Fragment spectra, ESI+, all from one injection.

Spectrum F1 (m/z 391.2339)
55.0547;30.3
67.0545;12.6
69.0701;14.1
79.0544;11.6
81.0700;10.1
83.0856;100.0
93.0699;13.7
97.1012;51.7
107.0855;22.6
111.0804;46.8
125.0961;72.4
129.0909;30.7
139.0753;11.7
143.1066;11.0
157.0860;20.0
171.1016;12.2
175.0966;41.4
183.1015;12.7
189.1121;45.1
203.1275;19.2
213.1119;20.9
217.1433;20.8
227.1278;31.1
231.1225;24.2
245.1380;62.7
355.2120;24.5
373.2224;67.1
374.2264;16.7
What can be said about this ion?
Best ion formula, uncertain: C19H35O8+. tR 2.8 min.
Peak formulas, by exact mass: m/z 373.2224 C19H33O7+ (loss of H2O); m/z 355.2120 C19H31O6+ (loss of 2 H2O); m/z 245.1380 C12H21O5+; m/z 231.1225 C11H19O5+; m/z 227.1278 C12H19O4+; m/z 217.1433 C11H21O4+; m/z 213.1119 C11H17O4+; m/z 203.1275 C10H19O4+; m/z 189.1121 C9H17O4+; m/z 183.1015 C10H15O3+; m/z 175.0966 C8H15O4+; m/z 171.1016 C9H15O3+; m/z 157.0860 C8H13O3+; m/z 143.1066 C8H15O2+; m/z 139.0753 C8H11O2+; m/z 129.0909 C7H13O2+; m/z 111.0804 C7H11O+; m/z 107.0855 C8H11+; m/z 97.1012 C7H13+; m/z 93.0699 C7H9+; m/z 83.0856 C6H11+; m/z 81.0700 C6H9+; m/z 79.0544 C6H7+; m/z 69.0701 C5H9+; m/z 67.0545 C5H7+; m/z 55.0547 C4H7+

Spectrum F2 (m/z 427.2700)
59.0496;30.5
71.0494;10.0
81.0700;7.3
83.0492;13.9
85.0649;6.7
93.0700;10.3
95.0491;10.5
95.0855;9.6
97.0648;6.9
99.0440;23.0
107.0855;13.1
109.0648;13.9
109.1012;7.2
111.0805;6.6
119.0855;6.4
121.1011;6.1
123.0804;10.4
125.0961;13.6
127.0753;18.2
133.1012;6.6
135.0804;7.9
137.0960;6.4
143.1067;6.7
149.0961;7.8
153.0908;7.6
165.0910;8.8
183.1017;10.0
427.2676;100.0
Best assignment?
Best ion formula, uncertain: C21H40NaO7+. This ion alone may not settle the call. tR 2.8 min.
Peak formulas, by exact mass: m/z 427.2676 precursor; m/z 183.1017 C10H15O3+; m/z 165.0910 C10H13O2+; m/z 153.0908 C9H13O2+; m/z 149.0961 C10H13O+; m/z 143.1067 C8H15O2+; m/z 137.0960 C9H13O+; m/z 135.0804 C9H11O+; m/z 133.1012 C10H13+; m/z 127.0753 C7H11O2+; m/z 119.0855 C9H11+; m/z 111.0805 C7H11O+; m/z 109.1012 C8H13+; m/z 109.0648 C7H9O+; m/z 107.0855 C8H11+; m/z 99.0440 C5H7O2+; m/z 97.0648 C6H9O+; m/z 95.0855 C7H11+; m/z 95.0491 C6H7O+; m/z 93.0700 C7H9+; m/z 85.0649 C5H9O+; m/z 83.0492 C5H7O+; m/z 81.0700 C6H9+; m/z 71.0494 C4H7O+; m/z 59.0496 C3H7O+

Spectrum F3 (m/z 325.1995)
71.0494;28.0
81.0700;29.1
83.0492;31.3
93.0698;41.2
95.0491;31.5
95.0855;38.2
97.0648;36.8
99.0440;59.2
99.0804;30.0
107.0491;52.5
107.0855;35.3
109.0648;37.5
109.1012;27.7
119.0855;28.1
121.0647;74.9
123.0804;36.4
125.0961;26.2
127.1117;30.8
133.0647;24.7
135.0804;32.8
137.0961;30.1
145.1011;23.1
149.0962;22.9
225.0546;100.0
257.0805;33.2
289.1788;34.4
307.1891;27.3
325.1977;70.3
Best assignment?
Precursor loses H2O to 307.1891, 2 H2O to 289.1788. Small ions: 145.1011 C11H13+, 119.0855 C9H11+, 109.1012 C8H13+, 107.0855 C8H11+, 95.0855 C7H11+, 93.0698 C7H9+, 81.0700 C6H9+. tR 2.8 min.

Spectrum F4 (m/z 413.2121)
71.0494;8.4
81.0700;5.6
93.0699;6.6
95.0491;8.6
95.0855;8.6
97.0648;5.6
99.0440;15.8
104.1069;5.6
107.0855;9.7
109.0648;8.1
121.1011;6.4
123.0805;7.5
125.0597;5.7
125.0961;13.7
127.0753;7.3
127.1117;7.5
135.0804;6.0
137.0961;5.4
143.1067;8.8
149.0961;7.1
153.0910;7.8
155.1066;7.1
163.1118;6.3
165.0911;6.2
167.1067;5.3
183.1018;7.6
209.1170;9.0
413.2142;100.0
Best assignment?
Likely formula C19H34O8 ([M+Na]+, ion C19H34NaO8+). This scan alone may not settle the call. tR 2.8 min.
Peak formulas, by exact mass: m/z 413.2142 precursor; m/z 209.1170 C12H17O3+; m/z 183.1018 C10H15O3+; m/z 167.1067 C10H15O2+; m/z 165.0911 C10H13O2+; m/z 163.1118 C11H15O+; m/z 155.1066 C9H15O2+; m/z 153.0910 C9H13O2+; m/z 149.0961 C10H13O+; m/z 143.1067 C8H15O2+; m/z 137.0961 C9H13O+; m/z 135.0804 C9H11O+; m/z 127.1117 C8H15O+; m/z 127.0753 C7H11O2+; m/z 125.0597 C7H9O2+; m/z 109.0648 C7H9O+; m/z 107.0855 C8H11+; m/z 99.0440 C5H7O2+; m/z 97.0648 C6H9O+; m/z 95.0855 C7H11+; m/z 95.0491 C6H7O+; m/z 93.0699 C7H9+; m/z 81.0700 C6H9+; m/z 71.0494 C4H7O+

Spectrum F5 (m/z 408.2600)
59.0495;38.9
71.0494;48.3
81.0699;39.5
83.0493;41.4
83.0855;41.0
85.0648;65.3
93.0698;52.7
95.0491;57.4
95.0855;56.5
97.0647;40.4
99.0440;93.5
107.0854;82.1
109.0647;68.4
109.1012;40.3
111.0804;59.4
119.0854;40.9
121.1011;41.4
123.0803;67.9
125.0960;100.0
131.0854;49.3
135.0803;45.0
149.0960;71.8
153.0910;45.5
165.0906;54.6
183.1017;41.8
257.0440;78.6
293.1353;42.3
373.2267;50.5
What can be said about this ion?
Best ion formula, uncertain: C19H38NO8+. tR 2.8 min.
Peak formulas, by exact mass: m/z 183.1017 C10H15O3+; m/z 165.0906 C10H13O2+; m/z 153.0910 C9H13O2+; m/z 149.0960 C10H13O+; m/z 135.0803 C9H11O+; m/z 131.0854 C10H11+; m/z 119.0854 C9H11+; m/z 111.0804 C7H11O+; m/z 109.1012 C8H13+; m/z 109.0647 C7H9O+; m/z 107.0854 C8H11+; m/z 99.0440 C5H7O2+; m/z 97.0647 C6H9O+; m/z 95.0855 C7H11+; m/z 95.0491 C6H7O+; m/z 93.0698 C7H9+; m/z 85.0648 C5H9O+; m/z 83.0855 C6H11+; m/z 83.0493 C5H7O+; m/z 81.0699 C6H9+; m/z 71.0494 C4H7O+; m/z 59.0495 C3H7O+

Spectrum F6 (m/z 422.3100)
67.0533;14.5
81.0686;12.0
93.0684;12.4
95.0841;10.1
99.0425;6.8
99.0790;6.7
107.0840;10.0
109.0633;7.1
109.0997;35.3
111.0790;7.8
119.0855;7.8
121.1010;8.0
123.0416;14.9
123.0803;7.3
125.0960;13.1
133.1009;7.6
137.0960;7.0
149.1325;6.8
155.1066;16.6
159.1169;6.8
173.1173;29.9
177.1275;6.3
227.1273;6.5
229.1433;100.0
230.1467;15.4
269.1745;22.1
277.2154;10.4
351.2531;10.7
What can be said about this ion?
Best ion formula, uncertain: C21H44NO7+. This ion alone may not settle the call. tR 2.8 min.
Peak formulas, by exact mass: m/z 351.2531 C21H35O4+ (loss of H9NO3); m/z 277.2154 C18H29O2+; m/z 229.1433 C12H21O4+; m/z 227.1273 C12H19O4+; m/z 177.1275 C12H17O+; m/z 173.1173 C9H17O3+; m/z 159.1169 C12H15+; m/z 155.1066 C9H15O2+; m/z 149.1325 C11H17+; m/z 137.0960 C9H13O+; m/z 133.1009 C10H13+; m/z 119.0855 C9H11+; m/z 81.0686 C6H9+; m/z 67.0533 C5H7+

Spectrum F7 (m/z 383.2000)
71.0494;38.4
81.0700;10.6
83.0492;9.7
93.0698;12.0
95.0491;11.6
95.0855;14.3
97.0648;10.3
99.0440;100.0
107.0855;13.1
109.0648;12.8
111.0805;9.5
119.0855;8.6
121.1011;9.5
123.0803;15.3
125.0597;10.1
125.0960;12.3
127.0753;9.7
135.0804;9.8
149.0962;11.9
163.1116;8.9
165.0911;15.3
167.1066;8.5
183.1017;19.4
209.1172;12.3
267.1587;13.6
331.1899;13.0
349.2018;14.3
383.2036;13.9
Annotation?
Small ions: 119.0855 C9H11+, 107.0855 C8H11+, 95.0855 C7H11+, 93.0698 C7H9+, 81.0700 C6H9+. Candidate ion formulas, none certain: C19H31N2O4S+, score 0.13. tR 2.8 min.

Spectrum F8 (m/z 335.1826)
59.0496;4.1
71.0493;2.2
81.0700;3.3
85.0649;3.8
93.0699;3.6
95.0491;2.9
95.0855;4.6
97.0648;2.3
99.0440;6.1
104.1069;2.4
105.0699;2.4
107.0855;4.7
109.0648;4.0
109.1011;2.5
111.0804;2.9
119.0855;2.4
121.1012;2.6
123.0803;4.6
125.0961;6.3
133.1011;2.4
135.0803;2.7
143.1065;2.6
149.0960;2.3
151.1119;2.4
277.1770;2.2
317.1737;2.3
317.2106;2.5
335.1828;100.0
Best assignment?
Best ion formula, uncertain: C17H28NaO5+. This scan alone may not settle the call. tR 2.8 min.
Structure candidates for C17H28O5 [M+Na]+, most likely first: 0.06 Arteether, CCOC1OC2OC3(C)CCC4C(C)CCC(C1C)C24OO3; 0.04 C=CCC1(C)C2OC(C)(C)OC2OC1(C)C1COC(C)(C)O1; 0.90 other
Peak formulas, by exact mass: m/z 335.1828 precursor; m/z 317.1737 C17H26NaO4+ (loss of H2O); m/z 277.1770 C15H26NaO3+ (loss of C2H2O2); m/z 151.1119 C10H15O+; m/z 149.0960 C10H13O+; m/z 143.1065 C8H15O2+; m/z 135.0803 C9H11O+; m/z 133.1011 C10H13+; m/z 119.0855 C9H11+; m/z 111.0804 C7H11O+; m/z 109.1011 C8H13+; m/z 109.0648 C7H9O+; m/z 107.0855 C8H11+; m/z 105.0699 C8H9+; m/z 99.0440 C5H7O2+; m/z 97.0648 C6H9O+; m/z 95.0855 C7H11+; m/z 95.0491 C6H7O+; m/z 93.0699 C7H9+; m/z 85.0649 C5H9O+; m/z 81.0700 C6H9+; m/z 71.0493 C4H7O+; m/z 59.0496 C3H7O+

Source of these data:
Organism or sample type: Homo sapiens
MS platform: Q Exactive
Time: day 8
Material: oral cavity swab
Extract: ethanol-water (9:1)
Method: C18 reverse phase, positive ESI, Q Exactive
